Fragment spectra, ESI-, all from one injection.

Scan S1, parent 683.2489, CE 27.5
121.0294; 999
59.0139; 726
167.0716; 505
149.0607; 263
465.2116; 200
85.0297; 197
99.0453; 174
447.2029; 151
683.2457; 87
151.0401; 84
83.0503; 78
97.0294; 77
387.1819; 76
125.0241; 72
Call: By mass alone: 167.0716 C9H11O3-, 99.0453 C5H7O2-, 85.0297 C4H5O2-, 83.0503 C5H7O-, 59.0139 C2H3O2-.

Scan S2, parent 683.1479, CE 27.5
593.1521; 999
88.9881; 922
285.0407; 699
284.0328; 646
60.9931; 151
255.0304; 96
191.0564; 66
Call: Best ion formula, uncertain: C29H31O19-. Confidence 0.59.

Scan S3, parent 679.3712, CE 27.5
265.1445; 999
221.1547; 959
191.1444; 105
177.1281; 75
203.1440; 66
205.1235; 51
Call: Ranked ion formulas (unconfirmed): C36H55O12- 0.60; C37H51N4O8- 0.19.

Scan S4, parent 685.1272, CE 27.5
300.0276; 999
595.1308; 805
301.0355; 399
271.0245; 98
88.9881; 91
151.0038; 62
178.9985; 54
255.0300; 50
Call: Ion C28H29O20-, likely [M+HCOO]- of C27H28O18; structure open. Confidence 0.86.

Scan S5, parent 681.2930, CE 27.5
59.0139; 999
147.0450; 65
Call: By mass alone: 59.0139 C2H3O2-. Ranked ion formulas (unconfirmed): C38H41N4O8- 0.14.

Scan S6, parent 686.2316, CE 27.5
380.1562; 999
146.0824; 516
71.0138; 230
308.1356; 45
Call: Ranked ion formulas (unconfirmed): C30H40NO17- 0.60; C22H44N3O19S- 0.09. Under C30H40NO17-: fragment formulas: 380.1562 C15H26NO10-, 308.1356 C12H22NO8-, 146.0824 C6H12NO3-, 71.0138 C3H3O2-.

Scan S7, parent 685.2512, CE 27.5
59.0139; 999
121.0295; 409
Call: Best ion formula, uncertain: C35H41O14-. Confidence 0.51.
Structure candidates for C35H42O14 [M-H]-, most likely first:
- C=C1C(O)CC(OC(C)=O)C2(COC(=O)c3ccccc3)C(OC(C)=O)C(OC(C)=O)C3(O)C4(C)CC(=O)C(C(OC(C)=O)C12)C3(C)CO4: 0.30
- Taxinine M, C=C1C(O)CC(OC(C)=O)C2(COC(=O)c3ccccc3)C(OC(C)=O)C(OC(C)=O)C3(O)C4(C)OCC3(C)C(CC4=O)C(OC(C)=O)C12: 0.04
- none of these: 0.66

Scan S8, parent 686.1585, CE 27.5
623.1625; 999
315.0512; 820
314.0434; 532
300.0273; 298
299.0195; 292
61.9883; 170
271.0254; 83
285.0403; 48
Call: Ranked ion formulas (unconfirmed): C28H32NO19- 0.84. Under C28H32NO19-: fragments: 315.0512 C16H11O7-, 285.0403 C15H9O6-.

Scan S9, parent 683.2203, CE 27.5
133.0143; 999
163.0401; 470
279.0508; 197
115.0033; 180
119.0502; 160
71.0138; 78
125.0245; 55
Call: Ranked ion formulas (unconfirmed): C31H39O17- 0.86; C32H35N4O13- 0.11. The first would be C31H40O17 as [M-H]-. Under C31H39O17-: assigned ions: 279.0508 C13H11O7-, 163.0401 C9H7O3-, 133.0143 C4H5O5-.

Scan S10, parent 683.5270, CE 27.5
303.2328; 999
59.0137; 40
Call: Ranked ion formulas (unconfirmed): C43H71O6- 0.30.

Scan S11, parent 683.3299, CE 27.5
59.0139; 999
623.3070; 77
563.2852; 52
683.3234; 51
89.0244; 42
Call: Best ion formula, uncertain: C34H51O14-. Confidence 0.58.

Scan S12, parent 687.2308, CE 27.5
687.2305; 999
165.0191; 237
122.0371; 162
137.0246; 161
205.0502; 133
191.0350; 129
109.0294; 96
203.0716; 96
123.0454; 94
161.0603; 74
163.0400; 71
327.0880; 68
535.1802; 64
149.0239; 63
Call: Main product ions: 205.0502 C11H9O4-, 165.0191 C8H5O4-, 137.0246 C7H5O3-. Best ion formula, uncertain: C34H39O15-. Confidence 0.76.

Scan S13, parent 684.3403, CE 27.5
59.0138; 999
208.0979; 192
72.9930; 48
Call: By mass alone: 59.0138 C2H3O2-. Ranked ion formulas (unconfirmed): C37H50NO11- 0.30; C38H54NO6S2- 0.10.

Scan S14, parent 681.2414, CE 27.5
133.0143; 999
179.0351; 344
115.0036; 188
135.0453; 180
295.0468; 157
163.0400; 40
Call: Ranked ion formulas (unconfirmed): C32H41O16- 0.63. The first would be C32H42O16 as [M-H]-. Under C32H41O16-: peaks explained: 179.0351 C9H7O4-, 133.0143 C4H5O5-, 115.0036 C4H3O4-.

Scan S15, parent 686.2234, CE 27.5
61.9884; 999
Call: Ranked ion formulas (unconfirmed): C37H36NO12- 0.21.

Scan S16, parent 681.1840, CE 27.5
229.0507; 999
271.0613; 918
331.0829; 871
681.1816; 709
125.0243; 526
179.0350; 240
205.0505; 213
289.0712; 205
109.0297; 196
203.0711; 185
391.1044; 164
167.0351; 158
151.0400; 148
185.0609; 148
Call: By mass alone: 125.0243 C6H5O3-, 109.0297 C6H5O2-. Ranked ion formulas (unconfirmed): C22H37N2O22- 0.44; C34H33O15- 0.42.

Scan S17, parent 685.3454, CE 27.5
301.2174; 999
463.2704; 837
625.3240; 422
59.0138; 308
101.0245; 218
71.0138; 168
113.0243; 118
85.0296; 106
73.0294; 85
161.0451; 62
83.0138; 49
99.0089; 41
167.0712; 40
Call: Losses from the precursor: C2H4O2 to 625.3240. Main product ions: 463.2704 C26H39O7-, 301.2174 C20H29O2-. Best ion formula, uncertain: C34H53O14-. Confidence 0.58.

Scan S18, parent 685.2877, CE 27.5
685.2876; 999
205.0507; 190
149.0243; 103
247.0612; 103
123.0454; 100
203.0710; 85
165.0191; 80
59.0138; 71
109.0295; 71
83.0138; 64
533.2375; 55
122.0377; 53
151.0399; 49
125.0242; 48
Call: Ranked ion formulas (unconfirmed): C36H45O13- 0.54; C37H41N4O9- 0.26. The first would be C36H46O13 as [M-H]-. Under C36H45O13-: fragment formulas: 205.0507 C11H9O4-, 149.0243 C8H5O3-.

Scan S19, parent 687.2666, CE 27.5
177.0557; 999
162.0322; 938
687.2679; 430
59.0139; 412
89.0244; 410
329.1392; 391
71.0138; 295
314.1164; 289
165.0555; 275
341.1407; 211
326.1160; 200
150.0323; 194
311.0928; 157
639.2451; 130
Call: Fragment formulas: 329.1392 C19H21O5-, 177.0557 C10H9O3-, 89.0244 C3H5O3-, 59.0139 C2H3O2-. Ion C35H43O14-, likely [M-H]- of C35H44O14; structure open. Confidence 0.89.

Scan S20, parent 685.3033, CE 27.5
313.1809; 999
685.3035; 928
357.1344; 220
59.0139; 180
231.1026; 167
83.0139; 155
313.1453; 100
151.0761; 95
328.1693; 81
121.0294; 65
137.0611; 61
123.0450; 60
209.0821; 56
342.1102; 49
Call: By mass alone: 137.0611 C8H9O2-, 123.0450 C7H7O2-, 83.0139 C4H3O2-, 59.0139 C2H3O2-. Ranked ion formulas (unconfirmed): C28H49N2O17- 0.27; C40H45O10- 0.21.

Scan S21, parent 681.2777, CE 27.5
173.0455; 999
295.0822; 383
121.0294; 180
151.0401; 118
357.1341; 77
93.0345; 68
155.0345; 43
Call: Assigned ions: 357.1341 C20H21O6-, 295.0822 C14H15O7-, 173.0455 C7H9O5-, 151.0401 C8H7O3-, 121.0294 C7H5O2-, 93.0345 C6H5O-. Best ion formula, uncertain: C33H45O15-. Confidence 0.65.

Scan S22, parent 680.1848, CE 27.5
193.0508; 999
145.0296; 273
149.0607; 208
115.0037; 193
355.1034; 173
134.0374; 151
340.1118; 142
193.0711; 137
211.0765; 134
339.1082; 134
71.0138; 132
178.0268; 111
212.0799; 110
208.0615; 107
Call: By mass alone: 115.0037 C4H3O4-, 71.0138 C3H3O2-.

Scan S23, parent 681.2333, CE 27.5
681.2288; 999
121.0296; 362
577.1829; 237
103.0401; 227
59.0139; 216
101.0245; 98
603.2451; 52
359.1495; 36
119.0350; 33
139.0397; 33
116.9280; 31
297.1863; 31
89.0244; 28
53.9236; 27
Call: By mass alone: 119.0350 C4H7O4-, 103.0401 C4H7O3-, 101.0245 C4H5O3-, 89.0244 C3H5O3-, 59.0139 C2H3O2-.

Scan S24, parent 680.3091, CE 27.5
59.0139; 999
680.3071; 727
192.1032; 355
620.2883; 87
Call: By mass alone: 59.0139 C2H3O2-. Ranked ion formulas (unconfirmed): C37H46NO11- 0.14.

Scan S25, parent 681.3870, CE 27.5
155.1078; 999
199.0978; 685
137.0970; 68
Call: By mass alone: 155.1078 C9H15O2-, 137.0970 C9H13O-. Ranked ion formulas (unconfirmed): C36H57O12- 0.34.

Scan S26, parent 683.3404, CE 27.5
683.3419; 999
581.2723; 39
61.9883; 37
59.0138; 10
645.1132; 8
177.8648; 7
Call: By mass alone: 59.0138 C2H3O2-. Ranked ion formulas (unconfirmed): C33H51N2O13- 0.12.

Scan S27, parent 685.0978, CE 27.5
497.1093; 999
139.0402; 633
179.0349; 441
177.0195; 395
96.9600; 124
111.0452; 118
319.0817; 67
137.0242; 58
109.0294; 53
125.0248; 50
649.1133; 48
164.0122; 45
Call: By mass alone: 139.0402 C7H7O3-, 137.0242 C7H5O3-, 111.0452 C6H7O2-, 109.0294 C6H5O2-.

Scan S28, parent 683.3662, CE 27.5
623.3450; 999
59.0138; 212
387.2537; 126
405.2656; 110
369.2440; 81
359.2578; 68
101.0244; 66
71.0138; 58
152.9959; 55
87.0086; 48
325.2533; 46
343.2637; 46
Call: Losses from the precursor: C2H4O2 to 623.3450. By mass alone: 101.0244 C4H5O3-, 71.0138 C3H3O2-, 59.0138 C2H3O2-. Ranked ion formulas (unconfirmed): C36H51N4O9- 0.15.

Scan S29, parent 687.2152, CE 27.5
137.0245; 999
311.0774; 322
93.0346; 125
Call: Peaks explained: 311.0774 C14H15O8-, 137.0245 C7H5O3-. Best ion formula, uncertain: C30H39O18-. Confidence 0.84.

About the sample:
Source given for the study: Taxus wallichiana var. chinensis
Instrument: Q Exactive
Title: Reference metabolome of Taxus wallichiana var. chinensis, several tissues, redundant spectra removed
